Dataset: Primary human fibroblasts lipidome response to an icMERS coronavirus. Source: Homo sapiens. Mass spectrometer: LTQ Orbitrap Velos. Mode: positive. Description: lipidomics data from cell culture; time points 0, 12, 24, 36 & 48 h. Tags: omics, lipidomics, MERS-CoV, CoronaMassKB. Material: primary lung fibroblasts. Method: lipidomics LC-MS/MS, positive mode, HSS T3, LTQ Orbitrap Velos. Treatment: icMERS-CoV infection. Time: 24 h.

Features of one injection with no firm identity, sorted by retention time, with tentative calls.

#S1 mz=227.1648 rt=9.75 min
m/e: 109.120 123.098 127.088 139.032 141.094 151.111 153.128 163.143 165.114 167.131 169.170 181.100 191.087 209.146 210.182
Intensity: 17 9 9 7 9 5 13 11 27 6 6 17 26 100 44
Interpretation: Ion formula probably C13H23O3+. This scan alone may not settle the call. Much of the strong signal is not assigned to this ion.

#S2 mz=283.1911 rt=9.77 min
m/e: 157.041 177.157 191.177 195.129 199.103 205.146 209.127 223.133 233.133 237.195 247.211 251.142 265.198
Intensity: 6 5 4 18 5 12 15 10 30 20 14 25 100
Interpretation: Ion formula probably C16H27O4+. This scan alone may not settle the call. Much of the strong signal is not assigned to this ion.

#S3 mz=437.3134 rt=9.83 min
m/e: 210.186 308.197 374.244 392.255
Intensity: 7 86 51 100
ion: [C13H24NO+] [C16H26N3O3+] [C21H32N3O3+ (loss of C2H9NO)] [C21H34N3O4+ (loss of C2H7N)]
Interpretation: Ion formula probably C23H41N4O4+.

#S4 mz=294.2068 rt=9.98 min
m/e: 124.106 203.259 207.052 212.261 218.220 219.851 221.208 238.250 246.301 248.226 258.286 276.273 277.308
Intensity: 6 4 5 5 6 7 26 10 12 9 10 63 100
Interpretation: Ion formula probably C17H28NO3+. Much of the strong signal is not assigned to this ion.

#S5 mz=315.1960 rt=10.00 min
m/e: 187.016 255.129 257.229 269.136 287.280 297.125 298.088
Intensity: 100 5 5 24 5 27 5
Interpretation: Composition C20H27O3+; not identified further. This scan alone may not settle the call. Much of the strong signal is not assigned to this ion.

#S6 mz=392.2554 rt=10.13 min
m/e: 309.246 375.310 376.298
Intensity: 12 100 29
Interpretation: Composition C21H34N3O4+; not identified further. This scan alone may not settle the call. Much of the strong signal is not assigned to this ion.

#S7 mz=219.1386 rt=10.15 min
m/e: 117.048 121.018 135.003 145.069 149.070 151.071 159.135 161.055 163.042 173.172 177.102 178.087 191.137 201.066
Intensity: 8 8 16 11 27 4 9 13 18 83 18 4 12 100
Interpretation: Composition C14H19O2+; not identified further. This scan alone may not settle the call. Much of the strong signal is not assigned to this ion.

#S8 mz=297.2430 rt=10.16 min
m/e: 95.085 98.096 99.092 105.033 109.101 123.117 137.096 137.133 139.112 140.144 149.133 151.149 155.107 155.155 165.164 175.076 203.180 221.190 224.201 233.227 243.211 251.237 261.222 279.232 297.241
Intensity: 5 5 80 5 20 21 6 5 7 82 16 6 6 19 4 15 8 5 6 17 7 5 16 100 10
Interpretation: Composition C18H33O3+; not identified further.

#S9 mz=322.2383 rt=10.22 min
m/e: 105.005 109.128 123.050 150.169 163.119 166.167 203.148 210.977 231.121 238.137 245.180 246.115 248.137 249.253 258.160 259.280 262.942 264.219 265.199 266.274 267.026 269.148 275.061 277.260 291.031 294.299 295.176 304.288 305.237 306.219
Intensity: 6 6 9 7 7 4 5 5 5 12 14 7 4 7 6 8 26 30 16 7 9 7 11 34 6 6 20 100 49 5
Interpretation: Ion formula probably C19H32NO3+. Much of the strong signal is not assigned to this ion.

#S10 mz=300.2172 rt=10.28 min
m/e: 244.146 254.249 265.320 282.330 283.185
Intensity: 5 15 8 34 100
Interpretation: Ion formula probably C16H30NO4+. Much of the strong signal is not assigned to this ion.

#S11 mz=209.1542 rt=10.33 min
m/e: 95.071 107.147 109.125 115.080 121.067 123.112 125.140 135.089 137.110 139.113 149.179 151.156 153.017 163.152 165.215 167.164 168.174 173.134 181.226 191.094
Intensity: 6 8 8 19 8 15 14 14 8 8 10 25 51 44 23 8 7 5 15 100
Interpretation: Composition C13H21O2+; not identified further. This scan alone may not settle the call. Much of the strong signal is not assigned to this ion.

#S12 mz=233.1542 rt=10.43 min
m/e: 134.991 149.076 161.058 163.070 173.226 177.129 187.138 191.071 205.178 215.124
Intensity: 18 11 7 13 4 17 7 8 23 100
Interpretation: Ion formula probably C15H21O2+. This scan alone may not settle the call. Much of the strong signal is not assigned to this ion.

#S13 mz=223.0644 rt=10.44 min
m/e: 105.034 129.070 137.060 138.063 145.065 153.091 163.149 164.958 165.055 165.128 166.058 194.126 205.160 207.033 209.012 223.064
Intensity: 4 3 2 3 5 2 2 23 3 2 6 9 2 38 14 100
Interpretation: Likely siloxane background ion. This scan alone may not settle the call.

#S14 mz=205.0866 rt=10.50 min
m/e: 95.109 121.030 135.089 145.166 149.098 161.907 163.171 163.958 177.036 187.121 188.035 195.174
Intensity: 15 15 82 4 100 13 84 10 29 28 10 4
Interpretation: Ion formula probably C12H13O3+. This scan alone may not settle the call. Much of the strong signal is not assigned to this ion.

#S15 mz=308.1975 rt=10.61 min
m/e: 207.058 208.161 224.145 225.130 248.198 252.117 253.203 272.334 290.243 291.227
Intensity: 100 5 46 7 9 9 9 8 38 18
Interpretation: Composition C16H26N3O3+; not identified further. This scan alone may not settle the call. Much of the strong signal is not assigned to this ion.
